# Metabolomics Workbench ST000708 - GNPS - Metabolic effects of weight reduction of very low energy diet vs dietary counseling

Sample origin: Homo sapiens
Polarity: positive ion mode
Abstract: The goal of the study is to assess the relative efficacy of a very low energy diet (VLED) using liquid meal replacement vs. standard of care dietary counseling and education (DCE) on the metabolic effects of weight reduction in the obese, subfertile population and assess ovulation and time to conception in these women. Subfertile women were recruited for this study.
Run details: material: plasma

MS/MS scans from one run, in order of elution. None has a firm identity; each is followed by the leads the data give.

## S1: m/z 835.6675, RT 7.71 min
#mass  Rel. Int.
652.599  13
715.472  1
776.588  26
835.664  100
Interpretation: Likely the lipid SM 42:2;O2 (C47H93N2O6P, [M+Na]+).
Peak assignments: 652.599 C42H79NNaO2+ (C5H14NO4P lost); 776.588 C44H84NNaO6P+ (C3H9N lost); 835.664 precursor

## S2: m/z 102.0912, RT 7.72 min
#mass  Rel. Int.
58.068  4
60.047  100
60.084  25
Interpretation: Best ion formula, uncertain: C5H12NO+. Much of the strong signal is not assigned to this ion.

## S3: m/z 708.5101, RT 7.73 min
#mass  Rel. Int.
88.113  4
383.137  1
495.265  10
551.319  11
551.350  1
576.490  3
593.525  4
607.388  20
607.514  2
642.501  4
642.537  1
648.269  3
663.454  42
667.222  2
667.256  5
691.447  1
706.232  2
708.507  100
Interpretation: Precursor loses C2H7N to 663.454. Small ions: 88.113 C5H14N+.

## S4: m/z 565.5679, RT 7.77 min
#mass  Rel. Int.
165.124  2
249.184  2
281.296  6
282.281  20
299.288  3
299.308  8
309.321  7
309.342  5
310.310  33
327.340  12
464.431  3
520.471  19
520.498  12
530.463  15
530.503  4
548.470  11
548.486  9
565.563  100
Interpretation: Best ion formula, uncertain: C36H73N2O2+.

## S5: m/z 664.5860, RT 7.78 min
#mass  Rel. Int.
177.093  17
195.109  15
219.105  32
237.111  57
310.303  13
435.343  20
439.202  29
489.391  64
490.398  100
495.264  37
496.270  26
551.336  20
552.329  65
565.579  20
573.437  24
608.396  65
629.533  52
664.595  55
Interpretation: Best ion formula, uncertain: C41H78NO5+. This scan alone may not settle the call.

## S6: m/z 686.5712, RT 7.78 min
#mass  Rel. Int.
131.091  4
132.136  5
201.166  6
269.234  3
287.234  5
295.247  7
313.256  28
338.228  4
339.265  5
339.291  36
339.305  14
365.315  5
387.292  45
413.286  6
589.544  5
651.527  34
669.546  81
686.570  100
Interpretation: Likely formula C43H72O5 ([M+NH4]+, ion C43H76NO5+). Likely class: Glycerolipids. This scan alone may not settle the call.
Peak assignments: 339.291 C21H39O3+; 339.305 C25H39+; 669.546 C43H73O5+ (NH3 lost); 686.570 precursor

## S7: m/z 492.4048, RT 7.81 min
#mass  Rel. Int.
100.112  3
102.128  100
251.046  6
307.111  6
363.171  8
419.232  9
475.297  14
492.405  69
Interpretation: Best ion formula, uncertain: C30H54NO4+. The call may need more than this one scan.

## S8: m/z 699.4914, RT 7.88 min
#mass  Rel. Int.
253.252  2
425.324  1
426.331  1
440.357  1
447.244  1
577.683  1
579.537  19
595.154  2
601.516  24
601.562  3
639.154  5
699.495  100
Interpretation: Likely formula C37H73O8P ([M+Na]+, ion C37H73NaO8P+).

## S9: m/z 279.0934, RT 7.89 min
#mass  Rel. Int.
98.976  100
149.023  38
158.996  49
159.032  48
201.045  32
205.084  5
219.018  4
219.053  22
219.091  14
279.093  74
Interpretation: The ion is C18H16OP+. Much of the strong signal is not assigned to this ion.

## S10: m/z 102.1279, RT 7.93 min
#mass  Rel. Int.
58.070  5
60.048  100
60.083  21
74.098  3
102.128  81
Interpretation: Best ion formula, uncertain: C6H16N+. Much of the strong signal is not assigned to this ion.

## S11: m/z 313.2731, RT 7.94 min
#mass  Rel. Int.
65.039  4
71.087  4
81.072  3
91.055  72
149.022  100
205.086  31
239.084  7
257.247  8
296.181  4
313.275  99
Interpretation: The ion is C19H37O3+. Possibly formed in the source.

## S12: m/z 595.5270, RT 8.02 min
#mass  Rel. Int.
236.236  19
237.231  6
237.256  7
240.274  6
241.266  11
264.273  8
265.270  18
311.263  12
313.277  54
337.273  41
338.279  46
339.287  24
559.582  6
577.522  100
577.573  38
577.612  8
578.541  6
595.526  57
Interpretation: Best ion formula, uncertain: C37H71O5+. This scan alone may not settle the call.

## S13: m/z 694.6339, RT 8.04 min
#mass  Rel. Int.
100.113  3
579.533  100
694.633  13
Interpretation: Best ion formula, uncertain: C43H84NO5+.
Peak assignments: 579.533 C37H71O4+ (C6H13NO lost); 694.633 precursor

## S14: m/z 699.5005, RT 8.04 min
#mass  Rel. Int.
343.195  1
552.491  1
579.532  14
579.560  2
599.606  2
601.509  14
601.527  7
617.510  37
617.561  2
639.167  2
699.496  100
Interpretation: Likely inorganic or metal-containing ion.

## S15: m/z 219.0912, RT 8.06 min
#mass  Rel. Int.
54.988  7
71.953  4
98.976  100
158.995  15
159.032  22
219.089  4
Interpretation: Likely metal adduct ion.

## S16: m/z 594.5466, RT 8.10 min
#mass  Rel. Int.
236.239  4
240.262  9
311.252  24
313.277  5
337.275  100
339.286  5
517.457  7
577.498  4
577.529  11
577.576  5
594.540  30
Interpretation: Best ion formula, uncertain: C37H72NO4+. Another ion of the same compound would help confirm this.
Peak assignments: 337.275 C21H37O3+; 594.540 precursor

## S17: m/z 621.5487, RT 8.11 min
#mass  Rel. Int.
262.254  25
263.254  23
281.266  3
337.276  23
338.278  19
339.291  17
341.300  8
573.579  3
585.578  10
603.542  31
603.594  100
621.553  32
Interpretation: Best ion formula, uncertain: C39H73O5+. Much of the strong signal is not assigned to this ion.

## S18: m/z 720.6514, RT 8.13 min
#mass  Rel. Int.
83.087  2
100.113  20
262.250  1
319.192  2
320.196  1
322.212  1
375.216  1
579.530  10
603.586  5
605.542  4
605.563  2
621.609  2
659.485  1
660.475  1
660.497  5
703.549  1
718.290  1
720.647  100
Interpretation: Best ion formula, uncertain: C45H86NO5+. This scan alone may not settle the call.
Possible structures for C45H85NO5 [M+H]+ (probability): CCCCCCCCC=CCCCCCCCC(=O)OCC(COCCN(CC)CC)OC(=O)CCCCCCCC=CCCCCCCCC 18%; not listed 82%
Peak assignments: 100.113 C6H14N+; 319.192 C19H27O4+; 603.586 C44H75+ (CH11NO5 lost); 605.563 C43H73O+ (C2H13NO4 lost); 720.647 precursor

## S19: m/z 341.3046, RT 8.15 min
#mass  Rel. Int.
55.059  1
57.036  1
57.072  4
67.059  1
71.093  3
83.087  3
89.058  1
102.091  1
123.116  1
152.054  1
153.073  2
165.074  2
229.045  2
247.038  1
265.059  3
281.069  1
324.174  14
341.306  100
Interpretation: Best ion formula, uncertain: C21H41O3+. This scan alone may not settle the call.

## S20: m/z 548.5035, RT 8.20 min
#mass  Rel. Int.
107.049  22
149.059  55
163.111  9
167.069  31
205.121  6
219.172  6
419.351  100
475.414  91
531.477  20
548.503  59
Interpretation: Likely Irganox 1076, CCCCCCCCCCCCCCCCCCOC(=O)CCc1cc(C(C)(C)C)c(O)c(C(C)(C)C)c1 or a close isomer (C35H62O3, [M+NH4]+). Likely class: Fatty Acyls.
Possible structures for C35H62O3 [M+NH4]+ (probability): Irganox 1076, CCCCCCCCCCCCCCCCCCOC(=O)CCc1cc(C(C)(C)C)c(O)c(C(C)(C)C)c1 39%; octadecyl 3-(2,3-ditert-butyl-4-hydroxyphenyl)propanoate, CCCCCCCCCCCCCCCCCCOC(=O)CCc1ccc(O)c(C(C)(C)C)c1C(C)(C)C 3%; not listed 58%
Peak assignments: 107.049 C7H7O+; 149.059 C9H9O2+; 163.111 C11H15O+; 167.069 C9H11O3+; 205.121 C13H17O2+; 419.351 C27H47O3+ (C8H19N lost); 475.414 C31H55O3+ (C4H11N lost); 531.477 C35H63O3+ (NH3 lost); 548.503 precursor

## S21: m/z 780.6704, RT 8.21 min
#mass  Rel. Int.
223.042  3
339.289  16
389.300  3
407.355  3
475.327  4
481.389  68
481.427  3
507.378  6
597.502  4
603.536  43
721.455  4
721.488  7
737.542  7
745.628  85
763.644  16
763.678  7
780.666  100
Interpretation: Best ion formula, uncertain: C47H90NO7+. Likely class: Glycerolipids.
Peak assignments: 339.289 C21H39O3+; 481.389 C29H53O5+; 603.536 C39H71O4+ (C8H19NO3 lost); 763.644 C47H87O7+ (NH3 lost); 780.666 precursor

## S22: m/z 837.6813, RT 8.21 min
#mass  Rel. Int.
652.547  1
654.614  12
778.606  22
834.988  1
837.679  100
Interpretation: Tentatively the lipid SM 42:1;O2 (C47H95N2O6P, [M+Na]+).
Peak assignments: 654.614 C42H81NNaO2+ (C5H14NO4P lost); 778.606 C44H86NNaO6P+ (C3H9N lost); 837.679 precursor

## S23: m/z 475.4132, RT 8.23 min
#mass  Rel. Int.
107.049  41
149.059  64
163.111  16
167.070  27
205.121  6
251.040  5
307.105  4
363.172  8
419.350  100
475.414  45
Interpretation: [M+H]+ of C31H54O3; a weak lead is octadecyl 3-(3-tert-butyl-4-hydroxyphenyl)propanoate, CCCCCCCCCCCCCCCCCCOC(=O)CCc1ccc(O)c(C(C)(C)C)c1 or something close to it. Likely class: Fatty Acyls.
Possible structures for C31H54O3 [M+H]+ (probability): octadecyl 3-(3-tert-butyl-4-hydroxyphenyl)propanoate, CCCCCCCCCCCCCCCCCCOC(=O)CCc1ccc(O)c(C(C)(C)C)c1 58%; tetradecyl 3-(3,5-ditert-butyl-4-hydroxyphenyl)propanoate, CCCCCCCCCCCCCCOC(=O)CCc1cc(C(C)(C)C)c(O)c(C(C)(C)C)c1 6%; octadecan-2-yl 3-(3-tert-butyl-4-hydroxyphenyl)propanoate, CCCCCCCCCCCCCCCCC(C)OC(=O)CCc1ccc(O)c(C(C)(C)C)c1 4%; octadecyl 3-(2-tert-butyl-4-hydroxyphenyl)propanoate, CCCCCCCCCCCCCCCCCCOC(=O)CCc1ccc(O)cc1C(C)(C)C 4%; not listed 28%
Peak assignments: 107.049 C7H7O+; 163.111 C11H15O+; 167.070 C9H11O3+; 205.121 C13H17O2+; 419.350 C27H47O3+ (C4H8 lost); 475.414 precursor

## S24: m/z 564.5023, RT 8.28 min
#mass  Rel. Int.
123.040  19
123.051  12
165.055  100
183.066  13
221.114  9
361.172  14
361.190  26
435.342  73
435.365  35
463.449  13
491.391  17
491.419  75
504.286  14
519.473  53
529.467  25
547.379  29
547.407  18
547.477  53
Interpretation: Best ion formula, uncertain: C35H66NO4+. This scan alone may not settle the call.

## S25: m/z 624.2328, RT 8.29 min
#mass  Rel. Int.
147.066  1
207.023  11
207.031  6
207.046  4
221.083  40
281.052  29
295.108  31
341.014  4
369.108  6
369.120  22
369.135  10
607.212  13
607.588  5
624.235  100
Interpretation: Likely siloxane background ion.
